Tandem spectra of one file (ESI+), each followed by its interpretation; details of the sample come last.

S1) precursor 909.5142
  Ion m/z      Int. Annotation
 494.2460       100
 278.1348        76 C10H20N3O6+
 909.5148        71 precursor
 269.2224        55 C15H29N2O2+
 632.3867        32
 733.4395        29
 139.0867        28 C7H11N2O+
 476.2357        28
 318.1656        25 C13H24N3O6+
 122.0601        25 C7H8NO+
 581.2795        24
 563.2670        21
 891.5009        21
 614.3743        17
 131.0816        16 C5H11N2O2+
 405.1983        16
 416.2753        16 C20H38N3O6+
 218.1137        15 C8H16N3O4+
Interpretation: Ion formula probably C42H74N6NaO14+. Another ion of the same compound would help confirm this. Confidence 0.55. Observed at 243 s.

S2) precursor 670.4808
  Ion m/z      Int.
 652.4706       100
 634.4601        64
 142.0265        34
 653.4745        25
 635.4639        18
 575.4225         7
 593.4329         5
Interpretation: Losses from the precursor: H2O to 652.4706, 2 H2O to 634.4601. Candidate ion formulas, none certain: C35H70NNaO7P+, score 0.22; C39H64N3O6+, score 0.17. Observed at 452 s.

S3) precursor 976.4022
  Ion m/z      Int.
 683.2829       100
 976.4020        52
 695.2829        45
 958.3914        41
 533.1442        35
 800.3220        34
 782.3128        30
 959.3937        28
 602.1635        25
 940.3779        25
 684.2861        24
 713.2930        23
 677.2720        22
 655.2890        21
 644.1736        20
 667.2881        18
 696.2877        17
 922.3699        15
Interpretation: Losses from the precursor: H2O to 958.3914, 3 H2O to 922.3699. Observed at 291 s.

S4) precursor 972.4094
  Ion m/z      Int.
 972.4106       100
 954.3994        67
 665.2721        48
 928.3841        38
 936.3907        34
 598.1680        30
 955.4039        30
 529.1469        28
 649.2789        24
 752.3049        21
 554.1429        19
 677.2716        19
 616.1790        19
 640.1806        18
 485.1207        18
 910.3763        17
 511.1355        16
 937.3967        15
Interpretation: Losses from the precursor: H2O to 954.3994, 2 H2O to 936.3907. Observed at 318 s.

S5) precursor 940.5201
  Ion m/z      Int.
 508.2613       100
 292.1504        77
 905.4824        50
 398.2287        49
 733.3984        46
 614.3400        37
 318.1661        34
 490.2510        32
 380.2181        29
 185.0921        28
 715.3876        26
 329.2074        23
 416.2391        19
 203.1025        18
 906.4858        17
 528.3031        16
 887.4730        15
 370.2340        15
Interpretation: Losses from the precursor: H2O + NH3 to 905.4824. Observed at 238 s.

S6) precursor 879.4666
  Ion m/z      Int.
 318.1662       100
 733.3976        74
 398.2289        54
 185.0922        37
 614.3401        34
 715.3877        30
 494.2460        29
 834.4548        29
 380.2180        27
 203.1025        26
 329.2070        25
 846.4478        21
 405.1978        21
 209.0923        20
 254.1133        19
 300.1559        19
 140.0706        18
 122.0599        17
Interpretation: Low-mass fragments fit 140.0706 C7H10NO2+, 122.0599 C7H8NO+. Observed at 229 s.

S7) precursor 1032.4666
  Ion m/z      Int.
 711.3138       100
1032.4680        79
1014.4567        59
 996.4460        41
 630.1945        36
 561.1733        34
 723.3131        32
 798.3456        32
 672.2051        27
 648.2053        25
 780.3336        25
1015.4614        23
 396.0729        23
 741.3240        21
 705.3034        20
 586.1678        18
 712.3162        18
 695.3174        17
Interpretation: Losses from the precursor: H2O to 1014.4567, 2 H2O to 996.4460. Observed at 363 s.

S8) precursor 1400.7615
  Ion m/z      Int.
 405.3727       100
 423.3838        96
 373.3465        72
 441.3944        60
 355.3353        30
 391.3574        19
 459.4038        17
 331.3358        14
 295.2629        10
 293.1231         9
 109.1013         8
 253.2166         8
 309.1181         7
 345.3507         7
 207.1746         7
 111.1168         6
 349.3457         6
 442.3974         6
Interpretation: Low-mass fragments fit 111.1168 C8H15+, 109.1013 C8H13+. Observed at 312 s.

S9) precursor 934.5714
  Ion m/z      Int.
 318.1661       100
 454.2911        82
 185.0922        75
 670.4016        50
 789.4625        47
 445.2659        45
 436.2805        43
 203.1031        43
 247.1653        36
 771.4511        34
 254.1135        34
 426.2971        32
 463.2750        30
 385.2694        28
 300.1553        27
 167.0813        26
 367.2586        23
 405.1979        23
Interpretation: No confident match or formula. Observed at 380 s.

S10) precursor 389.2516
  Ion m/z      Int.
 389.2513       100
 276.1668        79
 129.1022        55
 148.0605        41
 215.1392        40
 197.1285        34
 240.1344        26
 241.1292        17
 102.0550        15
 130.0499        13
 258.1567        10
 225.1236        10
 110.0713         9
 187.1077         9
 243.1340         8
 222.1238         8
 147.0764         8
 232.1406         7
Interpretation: Low-mass fragments fit 147.0764 C5H11N2O3+, 130.0499 C5H8NO3+, 129.1022 C6H13N2O+, 110.0713 C5H8N3+, 102.0550 C4H8NO2+. Candidate ion formulas, none certain: C16H33N6O5+, score 0.11. Observed at 37 s.

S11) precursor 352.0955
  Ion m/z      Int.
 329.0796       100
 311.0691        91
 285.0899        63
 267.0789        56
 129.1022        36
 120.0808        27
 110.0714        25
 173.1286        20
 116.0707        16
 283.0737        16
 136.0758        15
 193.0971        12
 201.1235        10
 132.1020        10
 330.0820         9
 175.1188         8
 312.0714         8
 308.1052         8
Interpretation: Low-mass fragments fit 136.0758 C8H10NO+, 132.1020 C6H14NO2+, 129.1022 C6H13N2O+, 120.0808 C8H10N+, 116.0707 C5H10NO2+, 110.0714 C5H8N3+. Often a marker: 120.0808 (phenylalanine immonium), 110.0714 (histidine immonium); isomers are possible. Observed at 135 s.

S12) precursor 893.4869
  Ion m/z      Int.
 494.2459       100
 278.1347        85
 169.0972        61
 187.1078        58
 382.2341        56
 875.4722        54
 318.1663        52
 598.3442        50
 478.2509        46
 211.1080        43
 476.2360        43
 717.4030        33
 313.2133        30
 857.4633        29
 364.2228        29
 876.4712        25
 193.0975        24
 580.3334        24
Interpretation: Low-mass fragments fit 169.0972 C8H13N2O2+. Observed at 223 s.

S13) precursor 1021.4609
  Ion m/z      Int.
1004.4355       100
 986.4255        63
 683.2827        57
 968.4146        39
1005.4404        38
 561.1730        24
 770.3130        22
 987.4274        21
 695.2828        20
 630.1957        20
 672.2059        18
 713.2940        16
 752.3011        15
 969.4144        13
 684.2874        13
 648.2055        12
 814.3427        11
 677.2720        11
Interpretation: Losses from the precursor: NH3 to 1004.4355, H2O + NH3 to 986.4255. Observed at 306 s.

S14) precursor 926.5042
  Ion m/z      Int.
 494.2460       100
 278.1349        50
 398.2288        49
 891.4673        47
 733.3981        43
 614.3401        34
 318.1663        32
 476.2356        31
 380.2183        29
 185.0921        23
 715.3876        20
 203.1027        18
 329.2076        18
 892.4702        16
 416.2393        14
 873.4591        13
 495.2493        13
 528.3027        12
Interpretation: Losses from the precursor: H2O + NH3 to 891.4673. Observed at 225 s.

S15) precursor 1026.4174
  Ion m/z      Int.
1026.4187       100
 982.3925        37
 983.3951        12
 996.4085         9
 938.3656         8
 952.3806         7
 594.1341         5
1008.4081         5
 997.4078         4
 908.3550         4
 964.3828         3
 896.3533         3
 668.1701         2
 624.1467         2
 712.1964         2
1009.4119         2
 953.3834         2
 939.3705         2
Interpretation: Losses from the precursor: H2O to 1008.4081, CH2O to 996.4085. Observed at 305 s.

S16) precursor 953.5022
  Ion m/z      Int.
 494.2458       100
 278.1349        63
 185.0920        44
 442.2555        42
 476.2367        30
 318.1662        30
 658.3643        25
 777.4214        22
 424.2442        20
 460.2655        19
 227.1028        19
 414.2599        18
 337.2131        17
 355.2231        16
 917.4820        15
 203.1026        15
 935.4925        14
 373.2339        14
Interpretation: Losses from the precursor: H2O to 935.4925, 2 H2O to 917.4820. Observed at 238 s.

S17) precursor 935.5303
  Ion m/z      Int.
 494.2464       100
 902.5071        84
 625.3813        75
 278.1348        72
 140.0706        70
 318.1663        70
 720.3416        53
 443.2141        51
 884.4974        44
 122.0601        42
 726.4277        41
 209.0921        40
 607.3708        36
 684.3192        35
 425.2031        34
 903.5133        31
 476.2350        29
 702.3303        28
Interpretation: Low-mass fragments fit 140.0706 C7H10NO2+, 122.0601 C7H8NO+. Observed at 333 s.

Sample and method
Species: Brevibacillus sp. CF112
MS platform: Q Exactive
Extract: methanol-water (1:1)
Material: culture supernatant
Strain: Brevibacillus sp. CF112
Medium: R2A
Method: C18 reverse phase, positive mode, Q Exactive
Dataset: Populus trees 153 microbial isolates
Tags: Populus tree, Plant-microbiome
Repository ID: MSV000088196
